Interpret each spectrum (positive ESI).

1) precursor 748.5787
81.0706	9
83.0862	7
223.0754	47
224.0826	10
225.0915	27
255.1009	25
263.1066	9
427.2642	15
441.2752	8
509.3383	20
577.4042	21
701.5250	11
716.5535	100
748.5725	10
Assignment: Mass differences fit CH4O to 716.5535. Low-mass fragments fit 83.0862 C6H11+, 81.0706 C6H9+. Retention time: 30.7 min.

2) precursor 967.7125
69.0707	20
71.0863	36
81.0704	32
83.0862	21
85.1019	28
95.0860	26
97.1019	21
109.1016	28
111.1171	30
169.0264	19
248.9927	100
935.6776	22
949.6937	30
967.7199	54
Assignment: Low-mass fragments fit 111.1171 C8H15+, 109.1016 C8H13+, 97.1019 C7H13+, 95.0860 C7H11+, 85.1019 C6H13+, 83.0862 C6H11+, 81.0704 C6H9+, 71.0863 C5H11+, 69.0707 C5H9+. Retention time: 30.7 min.

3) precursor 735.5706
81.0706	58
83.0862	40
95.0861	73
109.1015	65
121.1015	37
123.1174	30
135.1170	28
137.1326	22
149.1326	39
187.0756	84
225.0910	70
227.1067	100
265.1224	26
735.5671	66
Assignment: Low-mass fragments fit 137.1326 C10H17+, 135.1170 C10H15+, 123.1174 C9H15+, 121.1015 C9H13+, 109.1015 C8H13+, 95.0861 C7H11+, 83.0862 C6H11+, 81.0706 C6H9+. Retention time: 30.7 min.

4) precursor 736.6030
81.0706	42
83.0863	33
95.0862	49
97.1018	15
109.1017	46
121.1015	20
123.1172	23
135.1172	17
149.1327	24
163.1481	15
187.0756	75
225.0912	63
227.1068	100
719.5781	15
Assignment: Likely formula C51H74O2 ([M+NH4]+, ion C51H78NO2+). Likely class: Prenol lipids. Retention time: 30.7 min.
Candidates for C51H74O2 [M+NH4]+, with the chance of each: Menaquinone MK-8(VIII-H2), CC(=CCCC(C)=CCCC(C)=CCCC(C)=CCC1=C(C)C(=O)c2ccccc2C1=O)CCC=C(C)CCC=C(C)CCC=C(C)CCCC(C)C: 0.13; CC(=CCCC(C)=CCCC(C)CCCC(C)=CCC1=C(C)C(=O)c2ccccc2C1=O)CCC=C(C)CCC=C(C)CCC1C(C)=CCCC1(C)C: 0.04; not listed: 0.83
Assigned peaks: 81.0706: C6H9+; 83.0863: C6H11+; 95.0862: C7H11+; 97.1018: C7H13+; 109.1017: C8H13+; 121.1015: C9H13+; 123.1172: C9H15+; 135.1172: C10H15+; 149.1327: C11H17+; 163.1481: C12H19+; 187.0756: C12H11O2+; 225.0912: C15H13O2+; 227.1068: C15H15O2+; 719.5781: C51H75O2+ (NH3 lost)

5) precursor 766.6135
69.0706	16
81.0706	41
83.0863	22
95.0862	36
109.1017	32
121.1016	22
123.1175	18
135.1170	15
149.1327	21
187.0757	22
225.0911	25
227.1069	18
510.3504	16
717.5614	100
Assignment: Low-mass fragments fit 149.1327 C11H17+, 135.1170 C10H15+, 123.1175 C9H15+, 121.1016 C9H13+, 109.1017 C8H13+, 95.0862 C7H11+, 83.0863 C6H11+, 81.0706 C6H9+, 69.0706 C5H9+. Retention time: 30.7 min.

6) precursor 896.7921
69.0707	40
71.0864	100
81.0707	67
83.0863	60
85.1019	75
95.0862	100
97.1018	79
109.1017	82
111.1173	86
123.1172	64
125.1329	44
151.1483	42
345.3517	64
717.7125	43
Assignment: Low-mass fragments fit 125.1329 C9H17+, 123.1172 C9H15+, 111.1173 C8H15+, 109.1017 C8H13+, 97.1018 C7H13+, 95.0862 C7H11+, 85.1019 C6H13+, 83.0863 C6H11+, 81.0707 C6H9+. Retention time: 30.7 min.

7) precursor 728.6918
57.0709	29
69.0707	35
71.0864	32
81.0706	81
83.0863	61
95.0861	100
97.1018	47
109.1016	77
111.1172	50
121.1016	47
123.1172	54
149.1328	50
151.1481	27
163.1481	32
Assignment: Candidate ion formulas, none certain: C48H90NO3+ (67% of fragment height). Top candidate: [M+NH4]+ of C48H86O3. Assuming C48H90NO3+: fragment formulas: 163.1481 C12H19+, 151.1481 C11H19+, 149.1328 C11H17+, 123.1172 C9H15+, 121.1016 C9H13+, 111.1172 C8H15+, 109.1016 C8H13+, 97.1018 C7H13+, 95.0861 C7H11+, 83.0863 C6H11+, 81.0706 C6H9+, 71.0864 C5H11+, 69.0707 C5H9+, 57.0709 C4H9+. Retention time: 30.8 min.

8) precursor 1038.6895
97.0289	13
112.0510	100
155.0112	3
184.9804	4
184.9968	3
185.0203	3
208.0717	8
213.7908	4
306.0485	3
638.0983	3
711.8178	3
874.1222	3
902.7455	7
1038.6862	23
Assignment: [M+H]+ of C52H101N3O13P2; a weak lead is CDP-2,3-bis-O-(phytanyl)-glycerol, CC(C)CCCC(C)CCCC(C)CCCC(C)CCOCC(COP(=O)(O)OP(=O)(O)OCC1OC(n2ccc(N)nc2=O)C(O)C1O)OCCC(C)CCCC(C)CCCC(C)CCCC(C)C or something close to it. Retention time: 30.8 min.
Candidates for C52H101N3O13P2 [M+H]+, with the chance of each: CDP-2,3-bis-O-(phytanyl)-glycerol, CC(C)CCCC(C)CCCC(C)CCCC(C)CCOCC(COP(=O)(O)OP(=O)(O)OCC1OC(n2ccc(N)nc2=O)C(O)C1O)OCCC(C)CCCC(C)CCCC(C)CCCC(C)C: 0.35; not listed: 0.65
Assigned peaks: 97.0289: C5H5O2+; 112.0510: C4H6N3O+; 208.0717: C9H10N3O3+; 902.7455: C50H100N3O10+; 1038.6862: precursor

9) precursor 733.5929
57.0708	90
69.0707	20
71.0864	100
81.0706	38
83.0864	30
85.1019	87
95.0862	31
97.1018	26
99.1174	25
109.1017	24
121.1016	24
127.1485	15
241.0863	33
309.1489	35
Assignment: Ion formula probably C52H77O2+. This ion alone may not settle the call. Retention time: 30.8 min.
Assigned peaks: 57.0708: C4H9+; 69.0707: C5H9+; 71.0864: C5H11+; 81.0706: C6H9+; 83.0864: C6H11+; 85.1019: C6H13+; 95.0862: C7H11+; 97.1018: C7H13+; 99.1174: C7H15+; 109.1017: C8H13+; 121.1016: C9H13+; 127.1485: C9H19+

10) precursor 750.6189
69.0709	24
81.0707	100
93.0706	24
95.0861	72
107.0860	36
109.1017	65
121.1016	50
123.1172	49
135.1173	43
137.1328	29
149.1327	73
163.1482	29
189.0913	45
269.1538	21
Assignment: Likely formula C52H76O2 ([M+NH4]+, ion C52H80NO2+). Retention time: 30.8 min.
Candidates for C52H76O2 [M+NH4]+, with the chance of each: Methylmenaquinone MMK-8(VIII-H2), CC(=CCCC(C)=CCCC(C)=CCCC(C)=CCC1=C(C)C(=O)c2c(C)cccc2C1=O)CCC=C(C)CCC=C(C)CCC=C(C)CCCC(C)C: 0.11; not listed: 0.89
Assigned peaks: 69.0709: C5H9+; 81.0707: C6H9+; 93.0706: C7H9+; 95.0861: C7H11+; 107.0860: C8H11+; 109.1017: C8H13+; 121.1016: C9H13+; 123.1172: C9H15+; 135.1173: C10H15+; 137.1328: C10H17+; 149.1327: C11H17+; 163.1482: C12H19+; 189.0913: C12H13O2+

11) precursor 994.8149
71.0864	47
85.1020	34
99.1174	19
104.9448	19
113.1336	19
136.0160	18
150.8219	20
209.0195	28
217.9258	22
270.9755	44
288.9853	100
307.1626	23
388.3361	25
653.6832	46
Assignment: Low-mass fragments fit 99.1174 C7H15+, 85.1020 C6H13+. Retention time: 30.8 min.

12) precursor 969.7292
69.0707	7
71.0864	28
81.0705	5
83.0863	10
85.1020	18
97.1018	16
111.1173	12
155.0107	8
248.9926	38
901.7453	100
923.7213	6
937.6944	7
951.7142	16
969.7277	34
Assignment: Low-mass fragments fit 111.1173 C8H15+, 97.1018 C7H13+, 85.1020 C6H13+, 83.0863 C6H11+, 81.0705 C6H9+. Retention time: 30.8 min.

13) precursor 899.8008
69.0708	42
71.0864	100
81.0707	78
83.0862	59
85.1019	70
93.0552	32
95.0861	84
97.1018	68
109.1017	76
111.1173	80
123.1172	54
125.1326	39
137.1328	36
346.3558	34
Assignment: Low-mass fragments fit 137.1328 C10H17+, 125.1326 C9H17+, 123.1172 C9H15+, 111.1173 C8H15+, 109.1017 C8H13+, 97.1018 C7H13+, 95.0861 C7H11+, 93.0552 C3H9O3+, 85.1019 C6H13+, 83.0862 C6H11+, 81.0707 C6H9+. Retention time: 30.8 min.

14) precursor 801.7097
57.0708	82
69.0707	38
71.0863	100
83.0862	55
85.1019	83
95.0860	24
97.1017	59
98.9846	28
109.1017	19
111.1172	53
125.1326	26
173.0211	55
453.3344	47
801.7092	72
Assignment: Low-mass fragments fit 125.1326 C9H17+, 111.1172 C8H15+, 109.1017 C8H13+, 97.1017 C7H13+, 95.0860 C7H11+, 85.1019 C6H13+, 83.0862 C6H11+, 71.0863 C5H11+. Retention time: 30.9 min.

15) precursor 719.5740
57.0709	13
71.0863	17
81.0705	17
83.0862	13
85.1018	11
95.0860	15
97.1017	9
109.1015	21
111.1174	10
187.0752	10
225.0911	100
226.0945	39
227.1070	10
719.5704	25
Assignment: Low-mass fragments fit 111.1174 C8H15+, 109.1015 C8H13+, 97.1017 C7H13+, 95.0860 C7H11+, 85.1018 C6H13+, 83.0862 C6H11+, 81.0705 C6H9+, 71.0863 C5H11+. Retention time: 30.9 min.

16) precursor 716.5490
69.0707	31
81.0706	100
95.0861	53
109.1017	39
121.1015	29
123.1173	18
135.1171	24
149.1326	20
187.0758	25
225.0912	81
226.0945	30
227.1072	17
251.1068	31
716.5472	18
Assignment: Low-mass fragments fit 135.1171 C10H15+, 123.1173 C9H15+, 121.1015 C9H13+, 109.1017 C8H13+, 95.0861 C7H11+, 81.0706 C6H9+. Retention time: 30.9 min.

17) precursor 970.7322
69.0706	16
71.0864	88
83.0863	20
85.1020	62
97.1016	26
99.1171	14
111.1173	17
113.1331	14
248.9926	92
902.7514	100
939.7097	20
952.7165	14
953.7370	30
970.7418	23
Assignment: Low-mass fragments fit 113.1331 C8H17+, 111.1173 C8H15+, 99.1171 C7H15+, 97.1016 C7H13+, 85.1020 C6H13+, 83.0863 C6H11+, 69.0706 C5H9+. Retention time: 30.9 min.

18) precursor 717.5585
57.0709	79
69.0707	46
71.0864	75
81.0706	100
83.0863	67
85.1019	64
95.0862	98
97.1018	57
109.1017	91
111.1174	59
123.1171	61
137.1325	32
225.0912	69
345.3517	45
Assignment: Low-mass fragments fit 123.1171 C9H15+, 111.1174 C8H15+, 109.1017 C8H13+, 97.1018 C7H13+, 95.0862 C7H11+, 85.1019 C6H13+, 83.0863 C6H11+, 81.0706 C6H9+. Retention time: 30.9 min.

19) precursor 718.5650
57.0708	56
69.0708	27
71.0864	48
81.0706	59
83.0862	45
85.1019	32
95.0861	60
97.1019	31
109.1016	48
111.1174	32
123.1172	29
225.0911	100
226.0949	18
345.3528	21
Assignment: Low-mass fragments fit 123.1172 C9H15+, 111.1174 C8H15+, 109.1016 C8H13+, 97.1019 C7H13+, 95.0861 C7H11+, 85.1019 C6H13+, 83.0862 C6H11+, 81.0706 C6H9+. Retention time: 30.9 min.

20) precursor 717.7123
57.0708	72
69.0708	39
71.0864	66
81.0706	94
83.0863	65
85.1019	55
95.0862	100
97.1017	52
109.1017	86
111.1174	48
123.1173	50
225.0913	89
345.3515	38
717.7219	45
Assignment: Low-mass fragments fit 123.1173 C9H15+, 111.1174 C8H15+, 109.1017 C8H13+, 97.1017 C7H13+, 95.0862 C7H11+, 85.1019 C6H13+, 83.0863 C6H11+, 81.0706 C6H9+. Retention time: 31.0 min.

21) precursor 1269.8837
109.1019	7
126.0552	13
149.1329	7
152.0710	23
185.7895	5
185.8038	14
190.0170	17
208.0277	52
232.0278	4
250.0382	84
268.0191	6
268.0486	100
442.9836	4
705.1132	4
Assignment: Low-mass fragments fit 152.0710 C8H10NO2+, 149.1329 C11H17+, 126.0552 C6H8NO2+, 109.1019 C8H13+. Retention time: 31.1 min.

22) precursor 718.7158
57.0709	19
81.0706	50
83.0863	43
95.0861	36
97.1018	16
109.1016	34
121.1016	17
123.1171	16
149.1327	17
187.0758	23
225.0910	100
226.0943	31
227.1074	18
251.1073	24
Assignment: Low-mass fragments fit 123.1171 C9H15+, 121.1016 C9H13+, 109.1016 C8H13+, 97.1018 C7H13+, 95.0861 C7H11+, 83.0863 C6H11+, 81.0706 C6H9+. Retention time: 31.1 min.

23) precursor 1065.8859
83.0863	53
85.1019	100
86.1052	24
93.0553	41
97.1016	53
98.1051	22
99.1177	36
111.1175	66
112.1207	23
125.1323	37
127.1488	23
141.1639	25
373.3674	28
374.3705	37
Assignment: Low-mass fragments fit 127.1488 C9H19+, 111.1175 C8H15+, 99.1177 C7H15+, 97.1016 C7H13+, 93.0553 C3H9O3+, 85.1019 C6H13+, 83.0863 C6H11+. Retention time: 31.2 min.

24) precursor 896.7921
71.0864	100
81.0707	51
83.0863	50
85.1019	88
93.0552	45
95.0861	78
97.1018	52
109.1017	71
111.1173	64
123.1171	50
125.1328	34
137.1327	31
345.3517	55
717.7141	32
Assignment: Low-mass fragments fit 137.1327 C10H17+, 125.1328 C9H17+, 123.1171 C9H15+, 111.1173 C8H15+, 109.1017 C8H13+, 97.1018 C7H13+, 95.0861 C7H11+, 93.0552 C3H9O3+, 85.1019 C6H13+, 83.0863 C6H11+, 81.0707 C6H9+. Retention time: 31.2 min.

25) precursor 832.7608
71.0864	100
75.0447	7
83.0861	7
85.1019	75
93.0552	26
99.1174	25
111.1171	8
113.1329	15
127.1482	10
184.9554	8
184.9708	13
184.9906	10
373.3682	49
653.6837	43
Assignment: [M+NH4]+ of C49H98O8; a weak lead is CC(C)CCCC(C)CCCC(C)CCCC(C)CCOCC(COC1OC(CO)C(O)C(O)C1O)OCCC(C)CCCC(C)CCCC(C)CCCC(C)C or something close to it. Retention time: 31.2 min.
Candidates for C49H98O8 [M+NH4]+, with the chance of each: CC(C)CCCC(C)CCCC(C)CCCC(C)CCOCC(COC1OC(CO)C(O)C(O)C1O)OCCC(C)CCCC(C)CCCC(C)CCCC(C)C: 0.26; CC(C)CCCC(C)CCCC(C)CCCC(C)CCOCC(COC1OC(C(O)CO)C(O)C1O)OCCC(C)CCCC(C)CCCC(C)CCCC(C)C: 0.19; CC(C)CCCC(C)CCCC(C)CCCC(C)CCOCC(COCCC(C)CCCC(C)CCCC(C)CCCC(C)C)OC1OC(CO)C(O)C(O)C1O: 0.09; not listed: 0.46
Assigned peaks: 71.0864: C5H11+; 75.0447: C3H7O2+; 83.0861: C6H11+; 85.1019: C6H13+; 93.0552: C3H9O3+; 99.1174: C7H15+; 111.1171: C8H15+; 113.1329: C8H17+; 127.1482: C9H19+; 653.6837: C43H89O3+

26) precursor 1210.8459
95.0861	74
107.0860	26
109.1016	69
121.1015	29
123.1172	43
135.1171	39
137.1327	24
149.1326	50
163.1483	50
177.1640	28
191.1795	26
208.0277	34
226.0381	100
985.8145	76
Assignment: Low-mass fragments fit 137.1327 C10H17+, 135.1171 C10H15+, 123.1172 C9H15+, 121.1015 C9H13+, 109.1016 C8H13+, 107.0860 C8H11+, 95.0861 C7H11+. Retention time: 31.4 min.

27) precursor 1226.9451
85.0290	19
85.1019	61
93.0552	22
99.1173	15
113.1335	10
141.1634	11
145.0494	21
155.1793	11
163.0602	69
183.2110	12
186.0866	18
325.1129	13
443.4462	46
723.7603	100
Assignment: Low-mass fragments fit 99.1173 C7H15+, 93.0552 C3H9O3+, 85.1019 C6H13+, 85.0290 C4H5O2+. Retention time: 31.4 min.

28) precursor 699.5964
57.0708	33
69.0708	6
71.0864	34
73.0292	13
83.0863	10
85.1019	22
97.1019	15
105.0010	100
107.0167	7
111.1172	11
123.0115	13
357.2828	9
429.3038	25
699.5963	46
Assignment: Likely formula C42H82O5S ([M+H]+, ion C42H83O5S+). Retention time: 31.5 min.
Candidates for C42H82O5S [M+H]+, with the chance of each: octadecyl 3-(3-octadecoxy-3-oxopropyl)sulfinylpropanoate, CCCCCCCCCCCCCCCCCCOC(=O)CCS(=O)CCC(=O)OCCCCCCCCCCCCCCCCCC: 0.26; not listed: 0.74
Assigned peaks: 57.0708: C4H9+; 69.0708: C5H9+; 71.0864: C5H11+; 73.0292: C3H5O2+; 83.0863: C6H11+; 85.1019: C6H13+; 97.1019: C7H13+; 105.0010: C3H5O2S+; 107.0167: C3H7O2S+; 111.1172: C8H15+; 123.0115: C3H7O3S+; 357.2828: C21H41O2S+; 699.5963: precursor

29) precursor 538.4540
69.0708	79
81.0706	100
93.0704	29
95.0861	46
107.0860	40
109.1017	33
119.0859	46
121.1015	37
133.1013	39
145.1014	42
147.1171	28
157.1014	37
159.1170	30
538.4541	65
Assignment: Low-mass fragments fit 147.1171 C11H15+, 145.1014 C11H13+, 133.1013 C10H13+, 121.1015 C9H13+, 119.0859 C9H11+, 109.1017 C8H13+, 107.0860 C8H11+, 95.0861 C7H11+, 93.0704 C7H9+, 81.0706 C6H9+. Retention time: 31.5 min.

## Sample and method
Sample origin: Halapricum desulfurican
Acquired on: Q Exactive
Material: archaeal cells, intact polar lipids
Strain: HSR12-1
Dataset: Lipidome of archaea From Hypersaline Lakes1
